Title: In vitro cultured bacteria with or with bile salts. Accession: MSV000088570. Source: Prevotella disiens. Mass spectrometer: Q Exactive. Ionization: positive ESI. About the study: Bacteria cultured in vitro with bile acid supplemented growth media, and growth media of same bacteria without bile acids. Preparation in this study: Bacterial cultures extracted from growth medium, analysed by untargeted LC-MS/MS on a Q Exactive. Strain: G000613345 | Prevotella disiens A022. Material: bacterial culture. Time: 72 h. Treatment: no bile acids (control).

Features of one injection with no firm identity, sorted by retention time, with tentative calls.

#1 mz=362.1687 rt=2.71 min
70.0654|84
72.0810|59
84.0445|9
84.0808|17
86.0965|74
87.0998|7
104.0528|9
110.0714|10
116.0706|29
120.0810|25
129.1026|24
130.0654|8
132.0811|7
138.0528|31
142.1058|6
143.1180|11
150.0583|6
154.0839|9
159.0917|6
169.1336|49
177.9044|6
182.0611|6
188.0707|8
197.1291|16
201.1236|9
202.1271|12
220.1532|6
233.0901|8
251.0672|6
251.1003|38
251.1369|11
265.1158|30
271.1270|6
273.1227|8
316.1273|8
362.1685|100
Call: Ion C16H25N3NaO5+, likely [M+Na]+ of C16H25N3O5; structure open. This ion alone may not settle the call. (p = 0.82).
Assigned peaks: 362.1685: C16H25N3NaO5+ precursor; 316.1273: C14H19N3NaO4+ loss of C2H6O; 273.1227: C15H17N2O3+ loss of CH8NNaO2; 271.1270: C10H20N2NaO5+ loss of C6H5N; 265.1158: C11H18N2NaO4+ loss of C5H7NO; 251.1369: C11H20N2NaO3+; 251.1003: C10H16N2NaO4+; 233.0901: C10H14N2NaO3+; 201.1236: C9H17N2O3+; 197.1291: C10H17N2O2+; 188.0707: C11H10NO2+; 182.0611: C12H8NO+; 169.1336: C9H17N2O+; 159.0917: C10H11N2+; 154.0839: C6H13NNaO2+; 143.1180: C7H15N2O+; 138.0528: C5H9NNaO2+; 132.0811: C9H10N+; 130.0654: C9H8N+; 129.1026: C6H13N2O+; 120.0810: C8H10N+; 116.0706: C5H10NO2+; 110.0714: C5H8N3+; 86.0965: C5H12N+; 84.0808: C5H10N+; 84.0445: C4H6NO+; 72.0810: C4H10N+; 70.0654: C4H8N+

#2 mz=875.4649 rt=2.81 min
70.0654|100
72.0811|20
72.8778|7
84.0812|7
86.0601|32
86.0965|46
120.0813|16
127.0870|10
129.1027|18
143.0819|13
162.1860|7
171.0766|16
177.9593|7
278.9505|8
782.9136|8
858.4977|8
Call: Low-mass fragments fit 171.0766 C7H11N2O3+, 143.0819 C6H11N2O2+, 129.1027 C6H13N2O+, 127.0870 C6H11N2O+, 120.0813 C8H10N+, 86.0965 C5H12N+, 86.0601 C4H8NO+, 84.0812 C5H10N+, 72.0811 C4H10N+, 70.0654 C4H8N+.

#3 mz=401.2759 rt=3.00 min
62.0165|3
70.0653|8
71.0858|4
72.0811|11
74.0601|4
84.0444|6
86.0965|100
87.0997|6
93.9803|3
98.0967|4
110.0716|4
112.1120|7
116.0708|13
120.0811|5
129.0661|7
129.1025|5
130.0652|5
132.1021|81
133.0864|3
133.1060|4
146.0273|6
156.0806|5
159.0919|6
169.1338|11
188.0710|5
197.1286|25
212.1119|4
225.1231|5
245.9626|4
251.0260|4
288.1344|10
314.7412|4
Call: Ion C19H37N4O5+, likely [M+H]+ of C19H36N4O5; structure open. A better scan would help confirm this. (p = 0.86).
Assigned peaks: 225.1231: C11H17N2O3+; 197.1286: C10H17N2O2+; 188.0710: C11H10NO2+; 169.1338: C9H17N2O+; 159.0919: C10H11N2+; 156.0806: C11H10N+; 132.1021: C6H14NO2+; 130.0652: C9H8N+; 129.1025: C6H13N2O+; 129.0661: C5H9N2O2+; 120.0811: C8H10N+; 116.0708: C5H10NO2+; 112.1120: C7H14N+; 86.0965: C5H12N+; 84.0444: C4H6NO+; 72.0811: C4H10N+; 71.0858: C5H11+; 70.0653: C4H8N+

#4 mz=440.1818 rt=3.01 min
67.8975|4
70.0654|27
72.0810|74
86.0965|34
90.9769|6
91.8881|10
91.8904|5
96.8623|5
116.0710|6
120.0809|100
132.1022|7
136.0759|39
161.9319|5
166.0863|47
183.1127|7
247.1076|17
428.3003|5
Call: Formula candidates: C23H26N3O6+ 0.82. Top candidate: [M+H]+ of C23H25N3O6. Under C23H26N3O6+: fragments: 247.1076 C13H15N2O3+, 183.1127 C9H15N2O2+, 166.0863 C9H12NO2+, 136.0759 C8H10NO+, 132.1022 C6H14NO2+, 120.0809 C8H10N+, 116.0710 C5H10NO2+, 86.0965 C5H12N+, 72.0810 C4H10N+, 70.0654 C4H8N+.

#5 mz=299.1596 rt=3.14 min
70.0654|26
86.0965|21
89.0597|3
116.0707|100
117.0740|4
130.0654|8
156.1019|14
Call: Tentatively CCC(C)C(NC(=O)C1CO1)C(=O)N1CCCC1C(=O)O or a related isomer (C14H22N2O5, [M+H]+). (p = 0.52).
Chance of each structure for C14H22N2O5 [M+H]+: CCC(C)C(NC(=O)C1CO1)C(=O)N1CCCC1C(=O)O 0.17; CCC(C)C(NC(=O)C(C)=O)C(=O)N1CCCC1C(=O)O (in silico) 0.03; none of these 0.80
Assigned peaks: 156.1019: C8H14NO2+; 130.0654: C9H8N+; 116.0707: C5H10NO2+; 86.0965: C5H12N+; 70.0654: C4H8N+

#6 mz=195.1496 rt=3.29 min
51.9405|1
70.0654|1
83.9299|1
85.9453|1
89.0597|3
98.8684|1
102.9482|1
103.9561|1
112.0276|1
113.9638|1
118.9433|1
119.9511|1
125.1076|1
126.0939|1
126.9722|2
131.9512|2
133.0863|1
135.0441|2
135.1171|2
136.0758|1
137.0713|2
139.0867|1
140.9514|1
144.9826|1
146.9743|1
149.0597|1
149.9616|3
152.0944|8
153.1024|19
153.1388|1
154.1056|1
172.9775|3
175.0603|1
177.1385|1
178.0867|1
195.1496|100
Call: Best ion formula, uncertain: C11H19N2O+. This spectrum alone may not be enough to confirm it. (p = 0.75).
Assigned peaks: 195.1496: C11H19N2O+ precursor; 177.1385: C11H17N2+ loss of H2O; 153.1388: C9H17N2+ loss of C2H2O; 153.1024: C8H13N2O+ loss of C3H6; 152.0944: C8H12N2O+•; 139.0867: C7H11N2O+ loss of C4H8; 137.0713: C7H9N2O+ loss of C4H10; 136.0758: C8H10NO+ loss of C3H9N; 135.1171: C10H15+ loss of CH4N2O; 125.1076: C7H13N2+ loss of C4H6O; 70.0654: C4H8N+

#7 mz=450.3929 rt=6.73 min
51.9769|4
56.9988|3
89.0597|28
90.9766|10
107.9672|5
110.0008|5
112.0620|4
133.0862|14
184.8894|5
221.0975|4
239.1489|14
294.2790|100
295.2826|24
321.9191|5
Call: Low-mass fragments fit 133.0862 C6H13O3+, 89.0597 C4H9O2+.

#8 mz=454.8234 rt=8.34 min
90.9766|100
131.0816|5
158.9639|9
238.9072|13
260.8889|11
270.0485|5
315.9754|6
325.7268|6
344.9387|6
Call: Reads as inorganic or metal-containing ion. (p = 0.80)
